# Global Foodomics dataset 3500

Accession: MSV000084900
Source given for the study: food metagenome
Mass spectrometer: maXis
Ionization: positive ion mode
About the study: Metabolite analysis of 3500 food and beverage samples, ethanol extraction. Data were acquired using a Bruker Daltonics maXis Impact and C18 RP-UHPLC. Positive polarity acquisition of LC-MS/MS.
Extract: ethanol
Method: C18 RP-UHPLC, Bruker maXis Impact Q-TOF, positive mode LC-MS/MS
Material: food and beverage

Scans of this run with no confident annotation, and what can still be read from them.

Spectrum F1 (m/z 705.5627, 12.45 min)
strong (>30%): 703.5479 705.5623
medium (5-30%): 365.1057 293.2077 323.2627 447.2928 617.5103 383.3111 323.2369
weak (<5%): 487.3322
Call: Tentative composition C41H78NaO7+. This scan alone may not settle the call.

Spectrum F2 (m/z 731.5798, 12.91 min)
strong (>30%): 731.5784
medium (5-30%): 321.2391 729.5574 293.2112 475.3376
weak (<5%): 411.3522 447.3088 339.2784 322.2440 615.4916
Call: Tentative composition C43H80NaO7+.
Assigned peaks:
731.5784 C43H80NaO7+ precursor
475.3376 C27H48NaO5+
447.3088 C25H44NaO5+
321.2391 C18H34NaO3+
293.2112 C18H29O3+

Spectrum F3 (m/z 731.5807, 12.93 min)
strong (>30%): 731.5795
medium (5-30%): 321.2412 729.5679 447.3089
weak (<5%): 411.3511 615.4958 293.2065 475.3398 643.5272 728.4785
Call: Tentative composition C43H80NaO7+.
Assigned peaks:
731.5795 C43H80NaO7+ precursor
615.4958 C37H68NaO5+
475.3398 C27H48NaO5+
447.3089 C25H44NaO5+
321.2412 C20H33O3+

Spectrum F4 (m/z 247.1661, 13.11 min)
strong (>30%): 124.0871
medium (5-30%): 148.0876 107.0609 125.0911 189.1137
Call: Tentative composition C12H19N6+. (p = 0.74).
Assigned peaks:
189.1137 C10H13N4+ (loss of C2H6N2)
148.0876 C8H10N3+ (loss of C4H9N3)
124.0871 C6H10N3+
107.0609 C6H7N2+

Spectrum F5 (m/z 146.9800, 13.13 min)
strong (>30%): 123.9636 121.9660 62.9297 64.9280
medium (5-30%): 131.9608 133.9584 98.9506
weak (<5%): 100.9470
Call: Reads as inorganic or metal-containing ion. (p = 0.80)

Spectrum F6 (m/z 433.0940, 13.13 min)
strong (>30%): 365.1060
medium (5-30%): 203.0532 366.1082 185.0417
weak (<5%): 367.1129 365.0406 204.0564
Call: Formula candidates: C21H21O8S+, score 0.14; C19H22NaO8S+, score 0.09.
